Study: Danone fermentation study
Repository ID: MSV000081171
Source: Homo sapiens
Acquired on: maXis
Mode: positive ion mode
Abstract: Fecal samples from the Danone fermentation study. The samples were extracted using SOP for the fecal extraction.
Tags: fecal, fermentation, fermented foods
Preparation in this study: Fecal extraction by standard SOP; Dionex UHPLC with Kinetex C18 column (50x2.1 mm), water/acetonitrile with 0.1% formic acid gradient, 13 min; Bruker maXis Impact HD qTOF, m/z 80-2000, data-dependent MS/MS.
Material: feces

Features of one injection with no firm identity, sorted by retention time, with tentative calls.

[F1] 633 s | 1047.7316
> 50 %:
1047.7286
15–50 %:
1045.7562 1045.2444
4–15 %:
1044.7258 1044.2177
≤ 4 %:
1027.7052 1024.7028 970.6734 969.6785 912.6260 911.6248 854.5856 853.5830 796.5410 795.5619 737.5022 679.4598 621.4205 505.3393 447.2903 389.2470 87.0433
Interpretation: Small ions: 87.0433 C4H7O2+.

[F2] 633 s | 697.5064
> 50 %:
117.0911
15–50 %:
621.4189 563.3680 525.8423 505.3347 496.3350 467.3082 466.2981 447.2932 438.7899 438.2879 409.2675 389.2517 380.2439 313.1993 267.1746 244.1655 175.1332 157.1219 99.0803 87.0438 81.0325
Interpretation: Small ions: 117.0911 C6H13O2+, 87.0438 C4H7O2+.

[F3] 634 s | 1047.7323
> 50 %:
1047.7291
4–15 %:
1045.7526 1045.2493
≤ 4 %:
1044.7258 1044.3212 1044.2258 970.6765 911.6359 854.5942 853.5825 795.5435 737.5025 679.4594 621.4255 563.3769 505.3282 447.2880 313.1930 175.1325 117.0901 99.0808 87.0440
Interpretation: Small ions: 99.0808 C6H11O+, 87.0440 C4H7O2+.

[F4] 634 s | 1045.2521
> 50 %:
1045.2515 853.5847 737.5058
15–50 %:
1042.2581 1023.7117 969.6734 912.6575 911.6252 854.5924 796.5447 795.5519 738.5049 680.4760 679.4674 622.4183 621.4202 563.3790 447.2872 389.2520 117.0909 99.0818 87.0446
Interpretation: Small ions: 87.0446 C4H7O2+.

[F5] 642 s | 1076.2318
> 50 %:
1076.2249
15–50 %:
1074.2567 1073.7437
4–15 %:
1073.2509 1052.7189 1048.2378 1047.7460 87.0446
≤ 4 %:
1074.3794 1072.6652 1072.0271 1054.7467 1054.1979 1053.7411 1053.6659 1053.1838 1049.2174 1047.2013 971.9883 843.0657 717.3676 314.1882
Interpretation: Precursor loses HCN to 1049.2174, CO to 1048.2378. Small ions: 87.0446 C4H7O2+.

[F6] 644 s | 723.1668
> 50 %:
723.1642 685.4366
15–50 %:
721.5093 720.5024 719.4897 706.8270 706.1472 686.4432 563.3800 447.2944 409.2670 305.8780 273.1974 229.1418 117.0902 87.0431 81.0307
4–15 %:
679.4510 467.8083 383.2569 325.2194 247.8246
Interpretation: Small ions: 87.0431 C4H7O2+.

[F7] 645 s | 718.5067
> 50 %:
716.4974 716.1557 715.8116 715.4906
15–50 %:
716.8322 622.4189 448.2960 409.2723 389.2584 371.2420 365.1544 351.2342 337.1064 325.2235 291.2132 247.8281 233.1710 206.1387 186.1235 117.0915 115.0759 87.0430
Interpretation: Small ions: 117.0915 C6H13O2+, 115.0759 C6H11O2+, 87.0430 C4H7O2+.

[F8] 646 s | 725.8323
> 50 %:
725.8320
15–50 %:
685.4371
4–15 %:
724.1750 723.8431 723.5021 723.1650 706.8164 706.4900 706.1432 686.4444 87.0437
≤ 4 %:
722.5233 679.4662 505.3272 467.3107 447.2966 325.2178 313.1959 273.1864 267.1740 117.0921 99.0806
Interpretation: Small ions: 99.0806 C6H11O+, 87.0437 C4H7O2+.
